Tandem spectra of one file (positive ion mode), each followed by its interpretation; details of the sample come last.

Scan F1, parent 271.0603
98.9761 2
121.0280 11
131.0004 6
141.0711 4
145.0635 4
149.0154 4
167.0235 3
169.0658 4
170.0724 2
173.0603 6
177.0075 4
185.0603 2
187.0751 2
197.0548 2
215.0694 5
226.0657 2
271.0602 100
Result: Precursor loses C3H2O3 to 185.0603. Composition C15H11O5+; not identified further. It comes off at 3.4 min.

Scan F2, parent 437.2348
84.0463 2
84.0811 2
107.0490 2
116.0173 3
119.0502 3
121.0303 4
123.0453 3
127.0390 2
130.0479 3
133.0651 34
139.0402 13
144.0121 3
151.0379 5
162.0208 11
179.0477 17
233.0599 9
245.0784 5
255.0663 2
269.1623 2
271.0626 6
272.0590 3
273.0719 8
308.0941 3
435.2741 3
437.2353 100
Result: Low-mass fragments fit 127.0390 C6H7O3+, 107.0490 C7H7O+, 84.0811 C5H10N+. It comes off at 3.6 min.

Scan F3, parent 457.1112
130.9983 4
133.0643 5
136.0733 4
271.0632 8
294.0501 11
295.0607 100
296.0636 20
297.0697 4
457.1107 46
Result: Likely formula C21H22O10 ([M+Na]+, ion C21H22NaO10+). Class: Flavonoids. Another ion of the same compound would help confirm this. Estimated probability 0.73. It comes off at 3.6 min.

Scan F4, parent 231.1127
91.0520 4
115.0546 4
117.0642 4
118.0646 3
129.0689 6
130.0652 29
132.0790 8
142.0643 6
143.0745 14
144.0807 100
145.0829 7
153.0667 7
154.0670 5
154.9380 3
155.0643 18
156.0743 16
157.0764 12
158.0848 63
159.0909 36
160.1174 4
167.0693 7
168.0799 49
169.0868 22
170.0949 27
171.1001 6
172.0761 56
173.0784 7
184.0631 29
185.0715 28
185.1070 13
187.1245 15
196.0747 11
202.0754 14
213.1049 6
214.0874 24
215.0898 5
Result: Precursor loses NH3 to 214.0874, H2O + NH3 to 196.0747, CH2O2 to 185.1070, C2H6O to 185.0715. Likely formula C13H14N2O2 ([M+H]+, ion C13H15N2O2+). Estimated probability 0.77. It comes off at 3.7 min.

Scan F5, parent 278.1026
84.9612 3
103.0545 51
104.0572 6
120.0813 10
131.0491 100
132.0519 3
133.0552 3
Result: [M+H]+ of C14H15NO5; best candidate, uncertain: 2-[[(E)-3-phenylprop-2-enoyl]amino]pentanedioic acid, O=C(O)CCC(NC(=O)C=Cc1ccccc1)C(=O)O. Estimated probability 0.60. It comes off at 3.7 min.
Chance of each structure for C14H15NO5 [M+H]+: 2-[[(E)-3-phenylprop-2-enoyl]amino]pentanedioic acid, O=C(O)CCC(NC(=O)C=Cc1ccccc1)C(=O)O 0.60; other 0.40

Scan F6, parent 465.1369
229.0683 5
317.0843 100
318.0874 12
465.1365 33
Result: Likely formula C20H26O11 ([M+Na]+, ion C20H26NaO11+). Class: Cinnamic acids and derivatives. Estimated probability 0.99. It comes off at 3.8 min.
Chance of each structure for C20H26O11 [M+Na]+: O=C(C=Cc1ccccc1)OC1OC(COC2OCC(O)C(O)C2O)C(O)C(O)C1O 0.07; O=C(C=Cc1ccccc1)OC1OC(COC2OCC(O)(CO)C2O)C(O)C(O)C1O (in silico) 0.04; other 0.89

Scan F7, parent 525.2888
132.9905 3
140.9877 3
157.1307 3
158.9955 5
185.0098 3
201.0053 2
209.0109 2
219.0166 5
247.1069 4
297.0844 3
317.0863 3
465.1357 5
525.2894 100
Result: Best ion formula, uncertain: C22H46NaO12+. Another ion of the same compound would help confirm this. It comes off at 3.8 min.

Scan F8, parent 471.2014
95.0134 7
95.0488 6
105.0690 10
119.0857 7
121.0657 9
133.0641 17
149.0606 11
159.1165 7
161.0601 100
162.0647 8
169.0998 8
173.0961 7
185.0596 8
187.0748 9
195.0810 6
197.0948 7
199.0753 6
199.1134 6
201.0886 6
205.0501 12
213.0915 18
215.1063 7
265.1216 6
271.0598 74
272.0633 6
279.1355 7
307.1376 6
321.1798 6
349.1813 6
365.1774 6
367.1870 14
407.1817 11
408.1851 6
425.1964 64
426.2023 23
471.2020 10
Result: Precursor loses CH2O2 to 425.1964. Likely Limonin, CC1(C)OC2CC(=O)OCC23C1CC(=O)C1(C)C3CCC2(C)C(c3ccoc3)OC(=O)C3OC321 (C26H30O8, [M+H]+). Estimated probability 0.82. It comes off at 3.9 min.
Chance of each structure for C26H30O8 [M+H]+: Limonin, CC1(C)OC2CC(=O)OCC23C1CC(=O)C1(C)C3CCC2(C)C(c3ccoc3)OC(=O)C3OC321 0.82; other 0.18

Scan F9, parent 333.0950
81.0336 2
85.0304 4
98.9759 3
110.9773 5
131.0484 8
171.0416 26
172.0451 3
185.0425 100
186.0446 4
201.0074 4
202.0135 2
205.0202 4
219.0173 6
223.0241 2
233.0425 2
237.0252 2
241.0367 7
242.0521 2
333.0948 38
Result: Precursor loses C6H10O5 to 171.0416. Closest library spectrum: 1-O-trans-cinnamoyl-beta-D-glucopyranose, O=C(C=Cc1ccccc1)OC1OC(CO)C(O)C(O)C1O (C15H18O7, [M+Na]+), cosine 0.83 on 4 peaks; too weak to name it. It comes off at 3.9 min.

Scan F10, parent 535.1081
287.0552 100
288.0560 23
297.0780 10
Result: Composition C24H23O14+; not identified further. Estimated probability 0.93. It comes off at 4.3 min.
Chance of each structure: O=C(O)CC(=O)OCC1OC(Oc2cc3c(O)cc(O)cc3[o+]c2-c2ccc(O)c(O)c2)C(O)C(O)C1O as [M]+ 0.22; Luteolin 7-O-(6''-malonylglucoside), O=C(O)CC(=O)OCC1OC(Oc2cc(O)c3c(=O)cc(-c4ccc(O)c(O)c4)oc3c2)C(O)C(O)C1O as [M+H]+ 0.07; O=C(O)CC(=O)OCC1OC(Oc2cc(O)c3c(=O)c(O)c(-c4ccc(O)cc4)oc3c2)C(O)C(O)C1O as [M+H]+ 0.03; other 0.68

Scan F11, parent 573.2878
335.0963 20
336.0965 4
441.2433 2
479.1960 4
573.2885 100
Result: Likely formula C26H46O12 ([M+Na]+, ion C26H46NaO12+). Estimated probability 0.70. It comes off at 4.3 min.

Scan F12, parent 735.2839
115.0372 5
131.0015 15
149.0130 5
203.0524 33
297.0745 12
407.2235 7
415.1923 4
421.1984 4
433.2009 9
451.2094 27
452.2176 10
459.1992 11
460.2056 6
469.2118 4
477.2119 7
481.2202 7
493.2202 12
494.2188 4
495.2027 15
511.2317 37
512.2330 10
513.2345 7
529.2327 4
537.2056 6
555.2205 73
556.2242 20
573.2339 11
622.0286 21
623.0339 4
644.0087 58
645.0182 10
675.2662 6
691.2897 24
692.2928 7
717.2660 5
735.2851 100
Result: Precursor loses C6H12O6 to 555.2205. [M+Na]+ of C34H48O16; a weak lead is Nomilinic acid glycoside, CC(=O)OC(CC(=O)O)C1(C)C(C(C)(C)O)CC(=O)C2(C)C1CCC(C)(C(OC1OC(CO)C(O)C(O)C1O)c1ccoc1)C21OC1C(=O)O or something close to it. Estimated probability 0.51. It comes off at 4.4 min.
Chance of each structure for C34H48O16 [M+Na]+: Nomilinic acid glycoside, CC(=O)OC(CC(=O)O)C1(C)C(C(C)(C)O)CC(=O)C2(C)C1CCC(C)(C(OC1OC(CO)C(O)C(O)C1O)c1ccoc1)C21OC1C(=O)O 0.14; other 0.86

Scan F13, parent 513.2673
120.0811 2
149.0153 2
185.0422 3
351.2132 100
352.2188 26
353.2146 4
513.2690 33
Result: Precursor loses C6H10O5 to 351.2132. Likely formula C24H42O10 ([M+Na]+, ion C24H42NaO10+). Estimated probability 0.80. It comes off at 4.6 min.

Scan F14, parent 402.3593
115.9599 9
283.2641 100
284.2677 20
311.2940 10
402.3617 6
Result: Best ion formula, uncertain: C23H48NO4+. This scan alone may not settle the call. Estimated probability 0.85. It comes off at 7.5 min.

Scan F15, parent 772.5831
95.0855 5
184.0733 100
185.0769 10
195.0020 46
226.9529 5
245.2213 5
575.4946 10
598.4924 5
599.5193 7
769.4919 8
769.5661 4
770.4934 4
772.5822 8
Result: Best ion formula, uncertain: C43H83NO8P+. Estimated probability 0.67. It comes off at 8.7 min.

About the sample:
Source given for the study: food metagenome
Acquired on: maXis
Study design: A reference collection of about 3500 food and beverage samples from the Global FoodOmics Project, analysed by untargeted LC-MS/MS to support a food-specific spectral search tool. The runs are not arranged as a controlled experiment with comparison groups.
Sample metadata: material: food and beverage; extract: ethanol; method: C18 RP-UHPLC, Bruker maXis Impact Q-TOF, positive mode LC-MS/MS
Title: Global Foodomics dataset 3500
Keywords: food
MassIVE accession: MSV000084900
